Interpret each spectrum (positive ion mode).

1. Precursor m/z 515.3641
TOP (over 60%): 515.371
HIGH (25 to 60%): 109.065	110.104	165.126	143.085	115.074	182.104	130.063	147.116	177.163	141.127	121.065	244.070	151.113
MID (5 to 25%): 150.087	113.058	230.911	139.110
Formula: undetermined. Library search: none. Observed at 10.9 min.

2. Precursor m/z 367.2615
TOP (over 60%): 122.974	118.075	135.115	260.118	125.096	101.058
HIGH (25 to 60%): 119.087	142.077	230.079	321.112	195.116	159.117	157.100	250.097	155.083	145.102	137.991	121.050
Tentative composition C23H36NaO2+. Another ion of the same compound would help confirm this. (p = 0.79). Observed at 10.8 min.
Peak assignments: 101.058 C5H9O2+; 125.096 C8H13O+; 145.102 C11H13+; 157.100 C12H13+; 159.117 C12H15+; 195.116 C15H15+ loss of C8H21NaO2

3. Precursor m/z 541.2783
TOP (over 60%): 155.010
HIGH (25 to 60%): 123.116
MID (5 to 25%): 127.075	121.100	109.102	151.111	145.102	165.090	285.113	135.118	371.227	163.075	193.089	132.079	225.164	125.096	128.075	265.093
Formula candidates: C24H46O11P+ (score 0.76, explains 91%). The first would be C24H45O11P as [M+H]+. Assuming C24H46O11P+: peaks explained: 285.113 C17H17O4+, 265.093 C10H17O8+, 225.164 C17H21+, 165.090 C10H13O2+, 163.075 C10H11O2+, 155.010 C3H8O5P+, 151.111 C10H15O+, 145.102 C11H13+, 127.075 C7H11O2+, 125.096 C8H13O+, 123.116 C9H15+, 121.100 C9H13+, 109.102 C8H13+. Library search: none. Observed at 10.8 min.

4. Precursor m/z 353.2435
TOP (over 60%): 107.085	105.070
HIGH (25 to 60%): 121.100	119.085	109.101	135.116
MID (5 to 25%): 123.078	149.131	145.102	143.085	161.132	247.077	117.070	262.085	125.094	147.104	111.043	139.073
Low-mass fragments fit 161.132 C12H17+, 145.102 C11H13+, 143.085 C11H11+, 117.070 C9H9+, 109.101 C8H13+, 105.070 C8H9+. Formula: undetermined. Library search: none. Observed at 10.9 min.

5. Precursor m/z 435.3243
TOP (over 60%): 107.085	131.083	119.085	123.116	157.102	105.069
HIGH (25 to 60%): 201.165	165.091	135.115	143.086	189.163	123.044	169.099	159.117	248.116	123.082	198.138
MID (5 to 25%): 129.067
Tentative composition C30H43O2+. (p = 0.85). Observed at 10.9 min.
Peak assignments: 105.069 C8H9+; 107.085 C8H11+; 119.085 C9H11+; 123.044 C7H7O2+; 123.116 C9H15+; 143.086 C11H11+; 159.117 C12H15+; 165.091 C10H13O2+; 169.099 C13H13+; 189.163 C14H21+; 201.165 C15H21+

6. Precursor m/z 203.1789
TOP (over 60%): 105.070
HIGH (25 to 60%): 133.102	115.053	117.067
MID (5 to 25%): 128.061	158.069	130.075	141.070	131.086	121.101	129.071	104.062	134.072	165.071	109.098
The ion is C15H23+. Much of the strong signal is not assigned to this ion. Observed at 10.9 min.

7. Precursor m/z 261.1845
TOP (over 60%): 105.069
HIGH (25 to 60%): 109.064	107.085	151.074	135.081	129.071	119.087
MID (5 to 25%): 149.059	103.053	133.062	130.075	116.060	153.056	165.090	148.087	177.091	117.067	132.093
Tentative composition C17H25O2+. (p = 0.78). Observed at 10.9 min.
Possible structures for C17H24O2 [M+H]+ (probability): C#CCCC1OC1(C)CCC=C(C)CCC=CC=O, p=11%; none of these, p=89%
Peak assignments: 103.053 C8H7+ loss of C9H18O2; 105.069 C8H9+ loss of C9H16O2; 107.085 C8H11+ loss of C9H14O2; 109.064 C7H9O+ loss of C10H16O; 135.081 C9H11O+ loss of C8H14O; 149.059 C9H9O2+ loss of C8H16; 151.074 C9H11O2+ loss of C8H14; 165.090 C10H13O2+ loss of C7H12; 177.091 C11H13O2+ loss of C6H12

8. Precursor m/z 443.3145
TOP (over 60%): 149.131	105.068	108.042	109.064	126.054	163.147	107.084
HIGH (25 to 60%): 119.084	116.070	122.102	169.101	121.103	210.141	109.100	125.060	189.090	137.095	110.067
Tentative composition C28H43O4+. (p = 0.80). Observed at 10.8 min.
Peak assignments: 107.084 C8H11+; 109.064 C7H9O+; 109.100 C8H13+; 119.084 C9H11+; 125.060 C7H9O2+; 137.095 C9H13O+; 149.131 C11H17+; 163.147 C12H19+; 169.101 C13H13+; 189.090 C12H13O2+

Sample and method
Species: Oldenlandia diffusa
MS platform: 6545 Q-TOF LC/MS
Preparation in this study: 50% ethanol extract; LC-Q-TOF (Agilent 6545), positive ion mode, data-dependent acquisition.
Extract: 50% ethanol
Material: herbal medicine (traditional Chinese medicine) extract
Project: TCM BHSSC 50% EtOH extract Positive ion data
Tags: TCM, 50% EtOH extract
